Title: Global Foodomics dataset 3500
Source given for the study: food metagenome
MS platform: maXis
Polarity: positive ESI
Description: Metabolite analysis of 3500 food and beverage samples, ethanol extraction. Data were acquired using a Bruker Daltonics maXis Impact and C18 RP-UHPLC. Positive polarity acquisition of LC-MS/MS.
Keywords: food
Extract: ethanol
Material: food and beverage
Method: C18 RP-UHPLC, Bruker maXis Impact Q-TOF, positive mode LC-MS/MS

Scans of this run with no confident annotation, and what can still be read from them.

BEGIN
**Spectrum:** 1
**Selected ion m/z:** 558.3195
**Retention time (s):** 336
#1 m=104.1072 h=28 (C5H14NO+)
#2 m=124.9994 h=12 (C2H6O4P+)
#3 m=145.1016 h=5 (C11H13+)
#4 m=155.0105 h=5 (C3H8O5P+)
#5 m=184.0737 h=100
#6 m=185.0764 h=14
#7 m=417.1895 h=12
#8 m=540.3105 h=31 (C28H47NO7P+ loss of H2O)
#9 m=541.3096 h=18
#10 m=542.3192 h=6
END
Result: C28H49NO8P+; most likely C28H48NO8P as [M+H]+. No structure assigned. Likely class: Glycerophospholipids.

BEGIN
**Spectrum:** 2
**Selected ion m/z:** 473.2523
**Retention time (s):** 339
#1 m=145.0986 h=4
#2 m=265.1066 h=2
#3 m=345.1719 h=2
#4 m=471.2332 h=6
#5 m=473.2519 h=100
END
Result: Ion formula probably C25H38NaO7+.

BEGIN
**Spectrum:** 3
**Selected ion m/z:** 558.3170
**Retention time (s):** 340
#1 m=104.1080 h=21 (C5H14NO+)
#2 m=125.0004 h=6 (C2H6O4P+)
#3 m=184.0735 h=100
#4 m=185.0748 h=7
#5 m=258.1115 h=3
#6 m=417.1943 h=4
#7 m=540.3084 h=29 (C28H47NO7P+ loss of H2O)
#8 m=541.3123 h=11
#9 m=542.3141 h=3
END
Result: C28H49NO8P+; most likely C28H48NO8P as [M+H]+. No structure assigned. Likely class: Glycerophospholipids.

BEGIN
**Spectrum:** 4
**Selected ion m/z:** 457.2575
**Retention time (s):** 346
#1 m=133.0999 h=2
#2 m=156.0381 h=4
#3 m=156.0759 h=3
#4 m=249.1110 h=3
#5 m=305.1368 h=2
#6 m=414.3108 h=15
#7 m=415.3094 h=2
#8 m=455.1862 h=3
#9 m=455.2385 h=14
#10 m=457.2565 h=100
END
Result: Ion formula probably C25H38NaO6+.

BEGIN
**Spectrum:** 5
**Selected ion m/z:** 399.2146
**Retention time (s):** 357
#1 m=105.0695 h=6 (C8H9+)
#2 m=117.0689 h=7
#3 m=137.0600 h=6 (C8H9O2+)
#4 m=145.1032 h=5
#5 m=157.1025 h=9 (C12H13+)
#6 m=169.1031 h=10
#7 m=183.1179 h=8 (C14H15+)
#8 m=265.1941 h=6
#9 m=397.1999 h=11
#10 m=399.2141 h=100 (precursor)
END
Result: The ion is C22H32NaO5+.

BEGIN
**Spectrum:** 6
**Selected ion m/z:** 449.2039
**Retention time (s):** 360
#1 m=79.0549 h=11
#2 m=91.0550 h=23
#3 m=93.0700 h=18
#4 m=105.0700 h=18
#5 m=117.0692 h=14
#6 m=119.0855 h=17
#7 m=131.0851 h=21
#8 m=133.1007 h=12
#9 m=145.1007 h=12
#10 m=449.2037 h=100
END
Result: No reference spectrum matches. Formula: undetermined. Fragments with one fitting formula: 119.0855 C9H11+, 105.0700 C8H9+, 93.0700 C7H9+, 91.0550 C7H7+, 79.0549 C6H7+.

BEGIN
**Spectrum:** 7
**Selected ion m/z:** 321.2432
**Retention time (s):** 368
#1 m=107.0879 h=25
#2 m=109.1015 h=30 (C8H13+)
#3 m=121.1009 h=25 (C9H13+)
#4 m=133.0990 h=36
#5 m=135.1167 h=56 (C10H15+)
#6 m=151.1126 h=38 (C10H15O+)
#7 m=163.1122 h=60 (C11H15O+)
#8 m=275.2367 h=79 (C19H31O+ loss of CH2O2)
#9 m=303.2325 h=100 (C20H31O2+ loss of H2O)
#10 m=304.2350 h=25
END
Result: [M+H]+ of C20H32O3; a weak lead is 12,15-Epoxy-13,14-dimethyloctadeca-12,14,16-trienoic acid, CC=Cc1oc(CCCCCCCCCCC(=O)O)c(C)c1C or something close to it.
Candidates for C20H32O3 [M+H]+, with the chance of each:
- 12,15-Epoxy-13,14-dimethyloctadeca-12,14,16-trienoic acid, CC=Cc1oc(CCCCCCCCCCC(=O)O)c(C)c1C, p=0.55
- 6-Oxocativic acid, CC1=CC(=O)C2C(C)(C)CCCC2(C)C1CCC(C)CC(=O)O, p=0.06
- other, p=0.39

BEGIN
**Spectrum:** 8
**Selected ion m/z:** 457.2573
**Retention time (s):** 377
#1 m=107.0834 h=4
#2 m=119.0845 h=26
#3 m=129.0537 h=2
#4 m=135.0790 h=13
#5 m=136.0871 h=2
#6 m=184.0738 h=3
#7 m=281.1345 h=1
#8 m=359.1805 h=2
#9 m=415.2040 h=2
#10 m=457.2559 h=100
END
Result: Ion formula probably C25H38NaO6+.

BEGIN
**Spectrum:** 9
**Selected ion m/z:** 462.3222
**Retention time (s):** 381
#1 m=85.0293 h=40 (C4H5O2+)
#2 m=91.0551 h=6 (C7H7+)
#3 m=93.0712 h=5
#4 m=105.0713 h=6
#5 m=119.0859 h=10 (C9H11+)
#6 m=131.0857 h=8 (C10H11+)
#7 m=133.0997 h=6
#8 m=144.1019 h=17 (C7H14NO2+)
#9 m=145.1014 h=6 (C11H13+)
#10 m=462.3210 h=100 (precursor)
END
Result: A weak lead: CAR 20:5;O, C27H43NO5, [M+H]+.

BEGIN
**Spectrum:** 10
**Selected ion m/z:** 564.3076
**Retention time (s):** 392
#1 m=86.0974 h=4 (C5H12N+)
#2 m=104.1073 h=30 (C5H14NO+)
#3 m=146.9818 h=15 (C2H5NaO4P+)
#4 m=184.0737 h=5
#5 m=341.1794 h=5
#6 m=505.2334 h=100 (C25H39NaO7P+ loss of C3H9N)
#7 m=506.2364 h=30
#8 m=507.2392 h=5
#9 m=524.3141 h=4
#10 m=564.3068 h=14 (precursor)
END
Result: Likely the lipid LPC 20:5 (C28H48NO7P, [M+Na]+).

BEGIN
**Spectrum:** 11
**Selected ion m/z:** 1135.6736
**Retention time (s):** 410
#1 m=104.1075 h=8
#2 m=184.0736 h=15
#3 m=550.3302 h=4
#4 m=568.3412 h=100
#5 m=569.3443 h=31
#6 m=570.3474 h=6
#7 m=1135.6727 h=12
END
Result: The ion is C60H101N2O14P2+. Much of the strong signal is not assigned to this ion.

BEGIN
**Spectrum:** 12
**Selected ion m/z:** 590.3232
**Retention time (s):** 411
#1 m=104.1075 h=33 (C5H14NO+)
#2 m=146.9818 h=15 (C2H5NaO4P+)
#3 m=184.0739 h=5
#4 m=367.1956 h=4
#5 m=385.2753 h=6 (C25H37O3+)
#6 m=407.2572 h=4
#7 m=531.2491 h=100 (C27H41NaO7P+ loss of C3H9N)
#8 m=532.2531 h=31
#9 m=533.2568 h=5
#10 m=590.3231 h=13 (precursor)
END
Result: A weak lead: LPC 22:6, C30H50NO7P, [M+Na]+.

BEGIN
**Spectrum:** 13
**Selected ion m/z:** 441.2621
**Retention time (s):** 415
#1 m=85.0293 h=7 (C4H5O2+)
#2 m=131.0847 h=2
#3 m=144.1011 h=2
#4 m=145.0477 h=2 (C4H10NaO4+)
#5 m=145.1021 h=1 (C11H13+)
#6 m=147.1181 h=1 (C11H15+)
#7 m=184.0750 h=2
#8 m=423.2520 h=1 (C25H36NaO4+ loss of H2O)
#9 m=439.2464 h=2
#10 m=441.2619 h=100 (precursor)
END
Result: Ion formula probably C25H38NaO5+.

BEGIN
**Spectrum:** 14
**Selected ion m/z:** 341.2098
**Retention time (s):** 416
#1 m=91.0551 h=70 (C7H7+)
#2 m=105.0708 h=52 (C8H9+)
#3 m=117.0695 h=56 (C9H9+)
#4 m=119.0866 h=76 (C9H11+)
#5 m=129.0701 h=47 (C10H9+)
#6 m=131.0855 h=100 (C10H11+)
#7 m=134.0959 h=77
#8 m=145.1011 h=73 (C11H13+)
#9 m=159.1171 h=99 (C12H15+)
#10 m=301.2170 h=67 (C20H29O2+ loss of HNaO)
END
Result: Ion formula probably C20H30NaO3+.

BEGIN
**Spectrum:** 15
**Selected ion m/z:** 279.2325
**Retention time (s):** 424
#1 m=67.0563 h=23
#2 m=79.0546 h=15 (C6H7+)
#3 m=81.0713 h=73
#4 m=93.0708 h=17 (C7H9+)
#5 m=95.0859 h=100 (C7H11+)
#6 m=109.1018 h=52 (C8H13+)
#7 m=123.1188 h=16
#8 m=131.0857 h=23 (C10H11+)
#9 m=135.1173 h=19 (C10H15+)
#10 m=149.1319 h=21 (C11H17+)
END
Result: The ion is C18H31O2+. Likely class: Fatty Acyls. This scan alone may not settle the call.

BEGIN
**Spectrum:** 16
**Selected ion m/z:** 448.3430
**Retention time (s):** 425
#1 m=85.0293 h=40 (C4H5O2+)
#2 m=107.0862 h=15 (C8H11+)
#3 m=121.1008 h=11 (C9H13+)
#4 m=135.1181 h=8 (C10H15+)
#5 m=144.1019 h=13 (C7H14NO2+)
#6 m=149.1316 h=9
#7 m=184.0742 h=8
#8 m=445.3136 h=10
#9 m=446.3251 h=14
#10 m=448.3430 h=100 (precursor)
END
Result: Ion formula probably C27H46NO4+. Likely class: Fatty Acyls. This scan alone may not settle the call.

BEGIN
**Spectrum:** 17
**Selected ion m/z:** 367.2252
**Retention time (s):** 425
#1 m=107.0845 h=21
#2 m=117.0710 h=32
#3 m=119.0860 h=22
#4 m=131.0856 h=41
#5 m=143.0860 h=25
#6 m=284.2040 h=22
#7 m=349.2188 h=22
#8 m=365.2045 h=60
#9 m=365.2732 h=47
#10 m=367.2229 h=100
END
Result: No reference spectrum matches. Formula: undetermined. Fragments with one fitting formula: 143.0860 C11H11+, 131.0856 C10H11+, 119.0860 C9H11+.

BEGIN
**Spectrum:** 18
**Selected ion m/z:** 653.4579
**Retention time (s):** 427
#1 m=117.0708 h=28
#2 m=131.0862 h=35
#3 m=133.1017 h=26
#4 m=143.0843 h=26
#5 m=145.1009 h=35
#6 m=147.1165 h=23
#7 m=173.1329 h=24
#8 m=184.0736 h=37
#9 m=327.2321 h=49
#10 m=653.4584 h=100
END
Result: The ion at 327.2321 would be the monomer if this is a proton-bound dimer. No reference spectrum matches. Formula: undetermined. Fragments with one fitting formula: 173.1329 C13H17+, 133.1017 C10H13+, 131.0862 C10H11+, 117.0708 C9H9+.

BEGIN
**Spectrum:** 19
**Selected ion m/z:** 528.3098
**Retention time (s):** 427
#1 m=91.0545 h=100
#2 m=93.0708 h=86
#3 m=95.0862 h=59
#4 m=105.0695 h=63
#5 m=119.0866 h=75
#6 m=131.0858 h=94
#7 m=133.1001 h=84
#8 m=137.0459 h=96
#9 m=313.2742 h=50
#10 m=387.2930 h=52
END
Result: Ion formula probably C27H47NO7P+.

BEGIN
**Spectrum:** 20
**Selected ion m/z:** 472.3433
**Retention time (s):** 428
#1 m=85.0300 h=16
#2 m=91.0549 h=9 (C7H7+)
#3 m=93.0717 h=8
#4 m=119.0855 h=10 (C9H11+)
#5 m=131.0858 h=7 (C10H11+)
#6 m=133.1009 h=10 (C10H13+)
#7 m=144.1020 h=12 (C7H14NO2+)
#8 m=145.1030 h=10
#9 m=365.1796 h=7
#10 m=472.3429 h=100 (precursor)
END
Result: The ion is C29H46NO4+.

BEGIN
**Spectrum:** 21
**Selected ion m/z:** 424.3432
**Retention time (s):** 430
#1 m=83.0871 h=3
#2 m=85.0291 h=58 (C4H5O2+)
#3 m=95.0857 h=5 (C7H11+)
#4 m=107.0859 h=4 (C8H11+)
#5 m=135.1214 h=5
#6 m=144.1019 h=15 (C7H14NO2+)
#7 m=179.1435 h=5 (C12H19O+)
#8 m=184.0749 h=8
#9 m=353.2047 h=5
#10 m=424.3423 h=100 (precursor)
END
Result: The ion is C25H46NO4+.

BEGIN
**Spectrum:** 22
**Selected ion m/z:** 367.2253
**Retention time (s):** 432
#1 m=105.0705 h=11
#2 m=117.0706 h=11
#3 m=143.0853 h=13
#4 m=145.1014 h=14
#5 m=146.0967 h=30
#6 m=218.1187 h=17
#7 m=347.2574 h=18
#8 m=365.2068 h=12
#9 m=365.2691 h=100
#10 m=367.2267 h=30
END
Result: Ion formula probably C22H32NaO3+. Much of the strong signal is not assigned to this ion.

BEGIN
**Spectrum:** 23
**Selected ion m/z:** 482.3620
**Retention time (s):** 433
#1 m=98.9838 h=13 (H4O4P+)
#2 m=104.1070 h=66 (C5H14NO+)
#3 m=125.0006 h=33 (C2H6O4P+)
#4 m=140.0687 h=83
#5 m=184.0742 h=100
#6 m=313.2726 h=21
#7 m=339.2925 h=36
#8 m=340.2961 h=13
#9 m=479.2737 h=11
#10 m=482.3599 h=52 (precursor)
END
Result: Likely the lipid LPC O-16:0 (C24H52NO6P, [M+H]+). This scan alone may not settle the call.

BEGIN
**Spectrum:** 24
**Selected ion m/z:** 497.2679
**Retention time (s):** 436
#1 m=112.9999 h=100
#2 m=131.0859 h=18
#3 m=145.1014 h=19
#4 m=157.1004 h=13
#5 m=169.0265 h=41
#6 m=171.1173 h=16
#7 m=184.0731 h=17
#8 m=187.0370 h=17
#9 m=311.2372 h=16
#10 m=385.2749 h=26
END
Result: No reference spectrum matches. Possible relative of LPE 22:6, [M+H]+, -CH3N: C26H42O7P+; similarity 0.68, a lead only. Formula: undetermined. Fragments with one fitting formula: 171.1173 C13H15+, 145.1014 C11H13+, 131.0859 C10H11+.

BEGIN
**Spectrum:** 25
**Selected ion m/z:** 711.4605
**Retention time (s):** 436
#1 m=349.2144 h=15 (C22H30NaO2+)
#2 m=350.2180 h=3
#3 m=365.2091 h=14 (C22H30NaO3+)
#4 m=366.2122 h=3
#5 m=367.2247 h=100 (C22H32NaO3+)
#6 m=368.2282 h=24
END
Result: C44H64NaO6+; most likely C22H32O3 as [2M+Na]+. No structure assigned. This ion alone may not settle the call.

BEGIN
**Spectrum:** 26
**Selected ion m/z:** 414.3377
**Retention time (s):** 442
#1 m=91.0549 h=19 (C7H7+)
#2 m=93.0702 h=15 (C7H9+)
#3 m=105.0708 h=24 (C8H9+)
#4 m=117.0701 h=16 (C9H9+)
#5 m=119.0854 h=18 (C9H11+)
#6 m=131.0853 h=21 (C10H11+)
#7 m=145.1019 h=17 (C11H13+)
#8 m=355.2625 h=100
#9 m=356.2666 h=23
#10 m=414.3373 h=84 (precursor)
END
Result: The ion is C27H44NO2+.

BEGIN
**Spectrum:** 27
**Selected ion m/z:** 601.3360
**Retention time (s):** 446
#1 m=98.9839 h=3
#2 m=155.0105 h=12 (C3H8O5P+)
#3 m=173.0206 h=4
#4 m=184.0754 h=3
#5 m=267.2698 h=3
#6 m=341.3061 h=100 (C21H41O3+)
#7 m=342.3080 h=24
#8 m=343.3123 h=3
END
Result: Likely the lipid LPI 18:0 (C27H53O12P, [M+H]+).

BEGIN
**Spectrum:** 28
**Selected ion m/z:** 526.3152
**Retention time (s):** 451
#1 m=104.1076 h=4 (C5H14NO+)
#2 m=155.0103 h=17 (C3H8O5P+)
#3 m=173.0207 h=11 (C3H10O6P+)
#4 m=184.0737 h=91
#5 m=185.0746 h=5
#6 m=341.3054 h=100 (C21H41O3+)
#7 m=342.3091 h=24
#8 m=354.3003 h=11 (C21H40NO3+)
#9 m=421.2707 h=4
#10 m=524.3725 h=5
END
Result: A weak lead: LPS 18:0, C24H48NO9P, [M+H]+.

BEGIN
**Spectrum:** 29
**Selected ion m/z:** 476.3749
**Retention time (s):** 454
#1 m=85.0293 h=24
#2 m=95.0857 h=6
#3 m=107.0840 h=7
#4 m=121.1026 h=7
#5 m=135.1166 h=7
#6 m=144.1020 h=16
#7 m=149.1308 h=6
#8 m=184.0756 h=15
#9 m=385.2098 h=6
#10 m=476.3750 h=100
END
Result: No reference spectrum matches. Tentative formulas, best first: C29H50NO4+ 0.69. If right, neutral C29H49NO4, [M+H]+. If C29H50NO4+: peaks explained: 144.1020 C7H14NO2+, 135.1166 C10H15+, 95.0857 C7H11+, 85.0293 C4H5O2+.

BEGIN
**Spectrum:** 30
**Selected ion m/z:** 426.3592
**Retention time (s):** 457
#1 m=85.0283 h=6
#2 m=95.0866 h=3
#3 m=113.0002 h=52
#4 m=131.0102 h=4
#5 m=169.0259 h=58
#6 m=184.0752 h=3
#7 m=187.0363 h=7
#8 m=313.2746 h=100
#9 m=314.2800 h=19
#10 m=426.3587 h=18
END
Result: The ion is C25H48NO4+. This scan alone may not settle the call.

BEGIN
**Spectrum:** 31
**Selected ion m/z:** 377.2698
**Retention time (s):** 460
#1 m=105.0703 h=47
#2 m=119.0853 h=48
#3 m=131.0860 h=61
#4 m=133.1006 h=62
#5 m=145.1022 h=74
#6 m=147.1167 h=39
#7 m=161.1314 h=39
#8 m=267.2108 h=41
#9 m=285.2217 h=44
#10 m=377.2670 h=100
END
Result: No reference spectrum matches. Formula: undetermined. Fragments with one fitting formula: 147.1167 C11H15+, 145.1022 C11H13+, 131.0860 C10H11+, 119.0853 C9H11+, 105.0703 C8H9+.

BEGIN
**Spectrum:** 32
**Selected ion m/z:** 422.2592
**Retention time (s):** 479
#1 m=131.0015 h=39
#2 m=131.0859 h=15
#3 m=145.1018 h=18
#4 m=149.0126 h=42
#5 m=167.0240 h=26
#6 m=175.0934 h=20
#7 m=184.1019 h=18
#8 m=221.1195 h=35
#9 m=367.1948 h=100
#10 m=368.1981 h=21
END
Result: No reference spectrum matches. Formula: undetermined. Fragments with one fitting formula: 145.1018 C11H13+, 131.0859 C10H11+.

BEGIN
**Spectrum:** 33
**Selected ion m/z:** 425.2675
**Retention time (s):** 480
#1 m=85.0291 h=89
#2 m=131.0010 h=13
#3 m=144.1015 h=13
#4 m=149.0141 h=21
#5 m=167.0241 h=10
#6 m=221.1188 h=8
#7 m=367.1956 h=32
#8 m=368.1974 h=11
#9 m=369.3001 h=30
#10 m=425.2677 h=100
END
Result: Ion formula probably C20H42O7P+. This scan alone may not settle the call.

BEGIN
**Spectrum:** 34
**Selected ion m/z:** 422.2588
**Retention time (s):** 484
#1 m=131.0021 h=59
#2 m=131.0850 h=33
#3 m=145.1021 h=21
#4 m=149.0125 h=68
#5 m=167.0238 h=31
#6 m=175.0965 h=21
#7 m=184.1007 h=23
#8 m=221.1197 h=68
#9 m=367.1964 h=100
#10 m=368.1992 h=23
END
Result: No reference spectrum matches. Formula: undetermined. Fragments with one fitting formula: 145.1021 C11H13+.
